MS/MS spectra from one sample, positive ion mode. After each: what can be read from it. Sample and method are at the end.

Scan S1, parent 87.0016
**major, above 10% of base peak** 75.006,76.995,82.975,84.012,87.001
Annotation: Reads as inorganic or metal-containing ion. A better scan would help confirm this. (p = 0.54). Retention time: 14.9 min.

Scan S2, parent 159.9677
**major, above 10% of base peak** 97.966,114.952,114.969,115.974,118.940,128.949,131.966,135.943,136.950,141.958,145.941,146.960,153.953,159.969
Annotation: Reads as inorganic or metal-containing ion. (p = 0.80). Retention time: 14.9 min.

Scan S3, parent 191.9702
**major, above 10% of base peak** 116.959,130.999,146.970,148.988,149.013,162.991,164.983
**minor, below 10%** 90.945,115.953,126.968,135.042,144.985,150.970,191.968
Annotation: Reads as inorganic or metal-containing ion. (p = 0.80). Retention time: 15.0 min.

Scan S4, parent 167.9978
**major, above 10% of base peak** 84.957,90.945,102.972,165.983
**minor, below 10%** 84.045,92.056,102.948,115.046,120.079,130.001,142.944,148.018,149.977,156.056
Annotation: Reads as inorganic or metal-containing ion. A better scan would help confirm this. (p = 0.78). Retention time: 15.0 min.

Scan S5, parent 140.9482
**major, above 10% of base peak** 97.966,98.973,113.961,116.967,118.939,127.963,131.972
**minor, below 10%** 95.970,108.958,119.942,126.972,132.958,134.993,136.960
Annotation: Reads as inorganic or metal-containing ion. (p = 0.80). Retention time: 15.0 min.

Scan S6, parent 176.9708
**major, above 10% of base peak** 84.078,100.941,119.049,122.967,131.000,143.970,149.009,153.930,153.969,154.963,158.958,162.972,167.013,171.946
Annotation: Ion formula probably CH7O6P2+. Some main peaks are unassigned, so the spectrum may be mixed. Retention time: 14.9 min.

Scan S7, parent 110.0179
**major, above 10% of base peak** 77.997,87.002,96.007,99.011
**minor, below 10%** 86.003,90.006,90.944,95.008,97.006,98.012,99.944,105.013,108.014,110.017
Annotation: Probably not a sample metabolite as such: magnesium adduct ion, MgC2H7O2Na+. (p = 0.81). Retention time: 14.9 min.

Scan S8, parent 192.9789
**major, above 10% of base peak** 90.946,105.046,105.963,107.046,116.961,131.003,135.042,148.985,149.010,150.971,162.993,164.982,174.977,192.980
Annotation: Reads as inorganic or metal-containing ion. A better scan would help confirm this. (p = 0.78). Retention time: 15.0 min.

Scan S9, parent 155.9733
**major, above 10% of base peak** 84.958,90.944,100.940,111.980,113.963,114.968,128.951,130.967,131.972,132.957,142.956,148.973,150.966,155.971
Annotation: Reads as inorganic or metal-containing ion. (p = 0.80). Retention time: 15.0 min.

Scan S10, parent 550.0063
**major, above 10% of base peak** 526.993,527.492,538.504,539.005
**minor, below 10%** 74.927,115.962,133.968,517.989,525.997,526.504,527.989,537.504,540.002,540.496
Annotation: Reads as inorganic or metal-containing ion. A better scan would help confirm this. (p = 0.61). Retention time: 15.0 min.

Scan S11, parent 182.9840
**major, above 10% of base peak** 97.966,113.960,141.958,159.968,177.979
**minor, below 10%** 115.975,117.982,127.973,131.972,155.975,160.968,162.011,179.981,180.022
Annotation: Reads as inorganic or metal-containing ion. (p = 0.80). Retention time: 14.8 min.

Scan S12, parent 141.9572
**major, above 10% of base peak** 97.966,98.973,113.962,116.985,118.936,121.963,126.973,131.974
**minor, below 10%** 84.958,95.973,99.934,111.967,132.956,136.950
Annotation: Reads as inorganic or metal-containing ion. (p = 0.80). Retention time: 15.0 min.

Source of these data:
Sample origin: Mus musculus
MS platform: maXis
Preparation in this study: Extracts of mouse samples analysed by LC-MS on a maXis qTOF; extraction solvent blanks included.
This injection: model: MUP-uPA; genotype: Iga knockout
Study: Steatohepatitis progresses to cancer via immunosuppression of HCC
